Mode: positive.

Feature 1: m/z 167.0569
strong (>30%): 124.0504 [C5H6N3O+ loss of HNCO]
medium (5-30%): 167.0583 [C6H7N4O2+ (precursor)] 150.0289 149.0468 [C6H5N4O+ loss of H2O] 69.0452 [C3H5N2+ loss of C3H2N2O2] 125.0549 165.0998
weak (<5%): 142.0608 125.0712 137.1073
Call: Ion C6H7N4O2+, likely [M+H]+ of C6H6N4O2; structure open. This scan alone may not settle the call. Observed at 0.5 min.
Candidates for C6H6N4O2 [M+H]+, with the chance of each: 7-methylxanthine, Cn1cnc2nc(O)nc(O)c21, p=0.21; 8-Methylxanthine, Cc1nc2[nH]c(=O)[nH]c(=O)c2[nH]1, p=0.07; 9-Methylxanthine, Cn1cnc2c(=O)[nH]c(=O)[nH]c21, p=0.04; other, p=0.68

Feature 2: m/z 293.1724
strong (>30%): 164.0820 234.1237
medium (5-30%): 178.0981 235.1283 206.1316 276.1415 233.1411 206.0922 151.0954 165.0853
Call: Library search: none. No confident formula. Observed at 1.6 min.

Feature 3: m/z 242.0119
strong (>30%): 162.0543 [C9H8NO2+ loss of SO3] 161.0477 [C9H7NO2+•]
medium (5-30%): 144.0442 [C9H6NO+ loss of H2O4S] 163.0588 133.0512 116.0502 [C8H6N+] 130.0659
weak (<5%): 184.0760
Call: Ion formula probably C9H8NO5S+. The call may need more than this one scan. Observed at 1.9 min.

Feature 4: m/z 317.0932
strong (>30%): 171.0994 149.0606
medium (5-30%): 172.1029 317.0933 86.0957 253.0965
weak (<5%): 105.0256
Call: Ion formula probably C14H18N2NaO3S+. Another ion of the same compound would help confirm this. Observed at 2.0 min.

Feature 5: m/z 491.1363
strong (>30%): 257.0641 [C9H14NaO7+]
medium (5-30%): 365.1009 293.0804 258.0650 275.0737 [C9H16NaO8+] 347.0910
weak (<5%): 209.0345 191.0215 281.0541 348.0946
Call: Ion formula probably C18H28NaO14+. Another ion of the same compound would help confirm this. Observed at 2.9 min.

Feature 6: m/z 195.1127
strong (>30%): 149.1068 [C9H13N2+ loss of CH2O2] 138.0659
medium (5-30%): 123.0909 [C7H11N2+ loss of C3H4O2] 122.0860 135.0938 150.1107 139.0875 [C7H11N2O+ loss of C3H4O] 110.0716 135.0427 134.0834
Call: Ion C10H15N2O2+, likely [M+H]+ of C10H14N2O2; structure open. This scan alone may not settle the call. Observed at 3.2 min.

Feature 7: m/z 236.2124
strong (>30%): 149.1069 [C9H13N2+ loss of C5H13N]
medium (5-30%): 120.0815 [C8H10N+] 150.1121 108.0670 125.0725
weak (<5%): 133.0751 121.0775 161.0733 103.0556 197.0125
Call: Ion formula probably C14H26N3+. Observed at 3.6 min.

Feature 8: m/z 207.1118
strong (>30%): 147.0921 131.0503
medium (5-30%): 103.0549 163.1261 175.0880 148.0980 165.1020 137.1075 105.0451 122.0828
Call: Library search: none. No confident formula. Mass differences fit C2H2O to 165.1020. Small ions: 147.0921 C9H11N2+, 137.1075 C8H13N2+, 105.0451 C6H5N2+, 103.0549 C8H7+. Observed at 3.8 min.

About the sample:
Source given for the study: food metagenome
Mass spectrometer: maXis
Method: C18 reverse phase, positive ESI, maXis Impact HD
Extract: ethanol-water
Material: food
Study: GFOP - Food - Plate1-26;28
Accession: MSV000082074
